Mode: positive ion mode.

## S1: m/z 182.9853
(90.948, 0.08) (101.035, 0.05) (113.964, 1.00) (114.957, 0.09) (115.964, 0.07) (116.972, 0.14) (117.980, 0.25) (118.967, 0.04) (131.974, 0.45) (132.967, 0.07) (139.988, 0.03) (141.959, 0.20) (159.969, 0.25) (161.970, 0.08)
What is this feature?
Reads as inorganic or metal-containing ion. tR 6.1 min.

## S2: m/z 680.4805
(89.060, 0.11) (117.091, 0.11) (327.078, 0.13)[C18H16O4P+] (383.140, 0.33)[C22H24O4P+] (439.203, 0.51)[C26H32O4P+] (440.209, 0.18) (495.265, 1.00)[C30H40O4P+] (496.269, 0.37) (551.329, 0.56)[C34H48O4P+] (552.331, 0.25) (607.392, 0.60)[C38H56O4P+ loss of C4H11N] (608.395, 0.26) (663.453, 0.34)[C42H64O4P+ loss of NH3] (664.457, 0.24)
What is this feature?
[M+NH4]+ of C42H63O4P, probably Tris(2,4-di-tert-butylphenyl)phosphate, CC(C)(C)c1ccc(OP(=O)(Oc2ccc(C(C)(C)C)cc2C(C)(C)C)Oc2ccc(C(C)(C)C)cc2C(C)(C)C)c(C(C)(C)C)c1. tR 6.2 min.
Structure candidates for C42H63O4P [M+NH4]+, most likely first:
Tris(2,4-di-tert-butylphenyl)phosphate, CC(C)(C)c1ccc(OP(=O)(Oc2ccc(C(C)(C)C)cc2C(C)(C)C)Oc2ccc(C(C)(C)C)cc2C(C)(C)C)c(C(C)(C)C)c1 85%
not listed 15%

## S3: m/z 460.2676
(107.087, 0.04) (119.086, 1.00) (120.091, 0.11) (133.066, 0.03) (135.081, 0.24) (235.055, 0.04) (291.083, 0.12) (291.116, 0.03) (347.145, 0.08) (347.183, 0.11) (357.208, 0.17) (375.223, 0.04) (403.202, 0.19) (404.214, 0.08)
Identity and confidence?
Small ions: 119.086 C9H11+. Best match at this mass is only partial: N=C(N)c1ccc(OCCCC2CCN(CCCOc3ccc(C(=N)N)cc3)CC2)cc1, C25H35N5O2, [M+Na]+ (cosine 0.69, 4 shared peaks). tR 6.2 min.

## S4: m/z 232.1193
(83.062, 0.41) (107.061, 0.12)[C6H7N2+] (110.073, 0.03) (112.088, 0.03) (122.073, 0.03) (124.088, 0.05)[C6H10N3+] (137.084, 0.04) (148.087, 0.24)[C8H10N3+ loss of C3H4N2O] (150.066, 1.00)[C7H8N3O+ loss of C4H6N2] (150.104, 0.04) (151.072, 0.10) (151.099, 0.04) (190.111, 0.03) (192.127, 0.07)
Identity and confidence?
Ion formula probably C11H14N5O+. Another ion of the same compound would help confirm this. tR 6.2 min.

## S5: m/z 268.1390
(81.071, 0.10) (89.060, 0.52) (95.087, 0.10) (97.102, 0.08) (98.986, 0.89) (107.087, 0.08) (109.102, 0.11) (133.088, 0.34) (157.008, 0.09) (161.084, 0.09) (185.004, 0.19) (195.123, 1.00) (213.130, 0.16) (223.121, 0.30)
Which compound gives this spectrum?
Ion formula probably C10H22NO7+. This spectrum alone may not be enough to confirm it. tR 6.2 min.

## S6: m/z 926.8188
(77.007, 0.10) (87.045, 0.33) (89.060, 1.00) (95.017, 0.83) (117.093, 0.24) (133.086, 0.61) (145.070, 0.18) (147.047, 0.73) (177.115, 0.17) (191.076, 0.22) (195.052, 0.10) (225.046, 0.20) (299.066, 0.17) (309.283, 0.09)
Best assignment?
Ion formula probably C57H109NNaO6+. Another ion of the same compound would help confirm this. tR 6.2 min.

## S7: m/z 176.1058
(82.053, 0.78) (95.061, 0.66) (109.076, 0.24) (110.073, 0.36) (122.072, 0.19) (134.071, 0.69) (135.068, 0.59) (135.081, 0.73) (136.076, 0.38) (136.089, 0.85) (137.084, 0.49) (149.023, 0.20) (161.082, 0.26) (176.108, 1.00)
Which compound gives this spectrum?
Ion formula probably C11H14NO+. This scan alone may not settle the call. tR 6.2 min.

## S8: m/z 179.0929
(95.061, 0.21)[C5H7N2+ loss of C3H4N2O] (97.040, 0.14)[C4H5N2O+ loss of C4H6N2] (99.056, 0.22)[C4H7N2O+ loss of C4H4N2] (110.072, 0.07)[C5H8N3+ loss of C3H3NO] (111.969, 0.08) (116.972, 0.12) (120.056, 0.05)[C6H6N3+ loss of C2H5NO] (136.087, 0.07)[C7H10N3+ loss of HNCO] (137.082, 1.00)[C6H9N4+ loss of C2H2O] (138.086, 0.07) (138.102, 0.06) (139.062, 0.05)[C5H7N4O+ loss of C3H4] (139.988, 0.05) (179.093, 0.24)[C8H11N4O+ (precursor)]
What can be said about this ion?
C8H11N4O+; most likely C8H10N4O as [M+H]+. No structure assigned. tR 6.2 min.

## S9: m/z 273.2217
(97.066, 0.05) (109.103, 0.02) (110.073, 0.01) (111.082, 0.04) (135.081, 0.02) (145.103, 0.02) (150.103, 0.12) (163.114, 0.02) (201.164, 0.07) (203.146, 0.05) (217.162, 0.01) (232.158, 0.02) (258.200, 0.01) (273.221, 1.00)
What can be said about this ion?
C19H29O+; most likely C19H28O as [M+H]+. No structure assigned. tR 6.2 min.

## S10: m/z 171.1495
(83.086, 0.07)[C6H11+ loss of C3H8N2O] (85.077, 0.04) (89.071, 0.42)[C3H9N2O+ loss of C6H10] (98.073, 0.04) (100.113, 0.50)[C6H14N+ loss of C3H5NO] (111.092, 0.06)[C6H11N2+ loss of C3H8O] (112.077, 0.04) (124.089, 0.04) (126.104, 0.05) (128.143, 0.26)[C8H18N+ loss of HNCO] (130.061, 1.00) (149.940, 0.13) (154.136, 0.04) (171.149, 0.63)[C9H19N2O+ (precursor)]
What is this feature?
Ion formula probably C9H19N2O+. tR 6.2 min.

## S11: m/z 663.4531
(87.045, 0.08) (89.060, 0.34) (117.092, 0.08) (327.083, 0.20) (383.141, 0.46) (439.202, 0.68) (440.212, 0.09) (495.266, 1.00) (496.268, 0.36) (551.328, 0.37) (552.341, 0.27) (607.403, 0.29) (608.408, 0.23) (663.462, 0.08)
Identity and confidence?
[M+H]+ of C42H63O4P, probably Tris(2,4-di-tert-butylphenyl)phosphate, CC(C)(C)c1ccc(OP(=O)(Oc2ccc(C(C)(C)C)cc2C(C)(C)C)Oc2ccc(C(C)(C)C)cc2C(C)(C)C)c(C(C)(C)C)c1. tR 6.2 min.

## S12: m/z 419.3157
(81.071, 0.02) (85.102, 0.45)[C6H13+] (86.106, 0.02) (89.061, 0.03) (127.151, 0.02) (149.023, 1.00)[C8H5O3+] (150.029, 0.09) (167.035, 0.04) (171.138, 0.14)[C10H19O2+] (271.889, 0.02) (337.189, 0.03) (339.201, 0.03) (357.208, 0.24) (375.226, 0.10)
Which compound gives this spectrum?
[M+H]+ of C26H42O4; a weak lead is Diisononyl phthalate, CC(C)CCCCCCOC(=O)c1ccccc1C(=O)OCCCCCCC(C)C or something close to it. tR 6.3 min.
Structure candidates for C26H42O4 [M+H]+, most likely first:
Diisononyl phthalate, CC(C)CCCCCCOC(=O)c1ccccc1C(=O)OCCCCCCC(C)C 56%
Dinonyl phthalate, CCCCCCCCCOC(=O)c1ccccc1C(=O)OCCCCCCCCC 4%
not listed 40%

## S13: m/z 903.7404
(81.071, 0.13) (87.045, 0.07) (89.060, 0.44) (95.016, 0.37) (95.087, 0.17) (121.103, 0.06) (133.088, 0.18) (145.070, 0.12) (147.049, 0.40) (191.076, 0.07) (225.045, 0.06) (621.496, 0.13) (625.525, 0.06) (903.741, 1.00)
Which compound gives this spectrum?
Ion formula probably C57H100NaO6+. tR 6.3 min.

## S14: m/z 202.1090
(79.030, 0.04) (93.046, 0.04) (95.062, 0.03) (120.056, 0.17)[C6H6N3+ loss of C4H6N2] (121.065, 0.05) (122.073, 0.05) (124.087, 0.13)[C6H10N3+ loss of C4H2N2] (134.073, 0.05) (136.089, 0.04) (161.082, 1.00)[C8H9N4+ loss of C2H3N] (162.089, 0.09) (163.098, 0.08)[C8H11N4+ loss of C2HN] (179.093, 0.19) (202.109, 0.24)[C10H12N5+ (precursor)]
What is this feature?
Ion formula C10H12N5+; adduct and structure open. This scan alone may not settle the call. tR 6.3 min.

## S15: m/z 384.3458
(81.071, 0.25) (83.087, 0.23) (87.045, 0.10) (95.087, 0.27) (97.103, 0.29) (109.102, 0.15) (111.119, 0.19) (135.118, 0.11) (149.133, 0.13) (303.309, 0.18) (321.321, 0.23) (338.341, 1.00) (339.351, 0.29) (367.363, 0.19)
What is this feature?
Ion formula C23H46NO3+; adduct and structure open. This scan alone may not settle the call. tR 6.3 min.

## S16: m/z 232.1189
(83.061, 0.34)[C4H7N2+] (107.061, 0.13)[C6H7N2+] (109.077, 0.05)[C6H9N2+] (110.073, 0.05) (122.072, 0.03) (136.088, 0.03) (137.084, 0.05) (148.089, 0.17) (149.083, 0.03) (150.066, 1.00)[C7H8N3O+ loss of C4H6N2] (151.072, 0.06) (151.100, 0.05) (188.095, 0.03) (190.111, 0.06)
What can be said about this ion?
Ion formula probably C11H14N5O+. Another ion of the same compound would help confirm this. tR 6.3 min.

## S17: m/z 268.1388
(81.071, 0.16) (89.060, 0.60)[C4H9O2+] (95.087, 0.15) (98.985, 0.71) (133.086, 0.33)[C6H13O3+] (157.007, 0.07) (185.003, 0.20) (195.123, 1.00)[C8H19O5+ loss of C2H3NO2] (196.128, 0.07) (199.114, 0.08) (213.130, 0.13) (223.121, 0.29) (224.123, 0.07) (225.129, 0.07)
Best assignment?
Ion formula probably C10H22NO7+. This spectrum alone may not be enough to confirm it. tR 6.3 min.

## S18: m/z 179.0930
(95.061, 0.23)[C5H7N2+ loss of C3H4N2O] (96.056, 0.04) (97.040, 0.13)[C4H5N2O+ loss of C4H6N2] (99.056, 0.23)[C4H7N2O+ loss of C4H4N2] (110.072, 0.06)[C5H8N3+ loss of C3H3NO] (112.087, 0.04) (116.972, 0.07) (120.056, 0.05)[C6H6N3+ loss of C2H5NO] (136.087, 0.05)[C7H10N3+ loss of HNCO] (137.082, 1.00)[C6H9N4+ loss of C2H2O] (138.086, 0.07) (138.102, 0.06) (139.062, 0.05)[C5H7N4O+ loss of C3H4] (179.093, 0.24)[C8H11N4O+ (precursor)]
Which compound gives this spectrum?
C8H11N4O+; most likely C8H10N4O as [M+H]+. No structure assigned. tR 6.3 min.

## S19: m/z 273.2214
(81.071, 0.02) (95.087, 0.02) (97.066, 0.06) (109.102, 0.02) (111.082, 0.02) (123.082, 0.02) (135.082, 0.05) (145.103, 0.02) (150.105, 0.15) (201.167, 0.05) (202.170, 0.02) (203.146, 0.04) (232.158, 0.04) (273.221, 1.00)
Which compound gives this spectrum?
C19H29O+; most likely C19H28O as [M+H]+. No structure assigned. tR 6.3 min.

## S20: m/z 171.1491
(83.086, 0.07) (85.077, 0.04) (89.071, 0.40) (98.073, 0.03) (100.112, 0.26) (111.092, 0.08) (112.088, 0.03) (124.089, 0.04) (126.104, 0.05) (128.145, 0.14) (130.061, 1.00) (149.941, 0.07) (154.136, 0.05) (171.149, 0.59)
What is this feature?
Ion formula probably C9H19N2O+. tR 6.3 min.

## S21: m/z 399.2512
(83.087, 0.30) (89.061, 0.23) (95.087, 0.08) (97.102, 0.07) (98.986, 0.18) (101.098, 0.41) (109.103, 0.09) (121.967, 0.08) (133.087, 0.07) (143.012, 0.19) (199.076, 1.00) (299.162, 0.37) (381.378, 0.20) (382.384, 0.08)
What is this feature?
Ion formula C18H40O7P+; adduct and structure open. This scan alone may not settle the call. tR 6.3 min.

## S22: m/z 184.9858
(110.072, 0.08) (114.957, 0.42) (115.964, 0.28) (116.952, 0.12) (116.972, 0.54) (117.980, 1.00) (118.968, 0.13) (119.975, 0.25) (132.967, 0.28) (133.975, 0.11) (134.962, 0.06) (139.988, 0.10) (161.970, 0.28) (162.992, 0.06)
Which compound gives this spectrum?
Reads as inorganic or metal-containing ion. tR 6.3 min.

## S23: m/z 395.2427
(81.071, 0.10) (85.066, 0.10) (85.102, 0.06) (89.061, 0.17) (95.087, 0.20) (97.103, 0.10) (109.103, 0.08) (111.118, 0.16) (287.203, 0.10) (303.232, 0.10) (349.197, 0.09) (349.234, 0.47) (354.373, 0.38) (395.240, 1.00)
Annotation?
Small ions: 89.061 C4H9O2+, 85.102 C6H13+, 81.071 C6H9+. Possible markers: 89.061 (polyethylene glycol unit). tR 6.3 min.

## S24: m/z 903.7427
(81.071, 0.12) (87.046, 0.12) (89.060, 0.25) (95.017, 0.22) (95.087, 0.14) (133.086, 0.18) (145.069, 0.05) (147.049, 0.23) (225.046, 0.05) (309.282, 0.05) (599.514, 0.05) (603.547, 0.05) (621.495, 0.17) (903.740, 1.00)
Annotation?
Ion formula probably C57H100NaO6+. tR 6.4 min.

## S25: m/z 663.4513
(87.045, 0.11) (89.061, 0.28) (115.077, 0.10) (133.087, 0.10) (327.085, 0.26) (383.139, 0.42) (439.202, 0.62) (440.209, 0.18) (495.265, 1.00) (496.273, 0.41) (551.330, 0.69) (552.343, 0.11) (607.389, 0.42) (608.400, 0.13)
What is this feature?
Ion formula C42H64O4P+; adduct and structure open. This scan alone may not settle the call. tR 6.4 min.

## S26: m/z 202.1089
(80.038, 0.04) (93.046, 0.04) (120.056, 0.13)[C6H6N3+ loss of C4H6N2] (121.065, 0.05) (122.073, 0.05) (124.087, 0.17)[C6H10N3+ loss of C4H2N2] (135.068, 0.04) (136.089, 0.04) (161.082, 1.00)[C8H9N4+ loss of C2H3N] (162.089, 0.11) (163.100, 0.05) (175.100, 0.05) (179.093, 0.17) (202.109, 0.19)[C10H12N5+ (precursor)]
What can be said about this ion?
Ion formula C10H12N5+; adduct and structure open. This scan alone may not settle the call. tR 6.4 min.

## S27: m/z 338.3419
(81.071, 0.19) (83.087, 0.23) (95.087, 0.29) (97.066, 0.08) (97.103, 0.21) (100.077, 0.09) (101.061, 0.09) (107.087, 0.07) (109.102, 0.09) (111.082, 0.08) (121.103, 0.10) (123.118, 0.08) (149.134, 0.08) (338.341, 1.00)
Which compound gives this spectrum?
Ion formula C22H44NO+; adduct and structure open. This scan alone may not settle the call. tR 6.4 min.

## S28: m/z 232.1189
(83.061, 0.40)[C4H7N2+] (107.061, 0.13)[C6H7N2+] (109.077, 0.04)[C6H9N2+] (110.073, 0.06) (124.088, 0.04) (137.084, 0.05) (148.077, 0.03) (148.087, 0.24)[C8H10N3+ loss of C3H4N2O] (149.084, 0.06) (150.066, 1.00)[C7H8N3O+ loss of C4H6N2] (150.105, 0.05) (151.070, 0.09) (175.100, 0.05) (190.112, 0.06)
Identity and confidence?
Ion formula probably C11H14N5O+. Another ion of the same compound would help confirm this. tR 6.4 min.

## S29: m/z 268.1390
(81.071, 0.08)[C6H9+] (89.060, 0.60)[C4H9O2+] (95.087, 0.09)[C7H11+] (97.103, 0.08) (98.985, 0.75) (109.102, 0.10)[C8H13+] (133.088, 0.27) (155.048, 0.07) (185.003, 0.19) (195.123, 1.00)[C8H19O5+ loss of C2H3NO2] (196.129, 0.08) (199.114, 0.07) (213.130, 0.07) (223.121, 0.36)
Which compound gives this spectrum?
Ion formula probably C10H22NO7+. This spectrum alone may not be enough to confirm it. tR 6.4 min.

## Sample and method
Listed for the study as a whole: Homo sapiens, environmental samples
Acquired on: Orbitrap (Q-Exactive)
Preparation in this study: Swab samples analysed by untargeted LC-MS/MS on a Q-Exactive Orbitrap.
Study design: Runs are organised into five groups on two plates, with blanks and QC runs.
Material: swab
Accession: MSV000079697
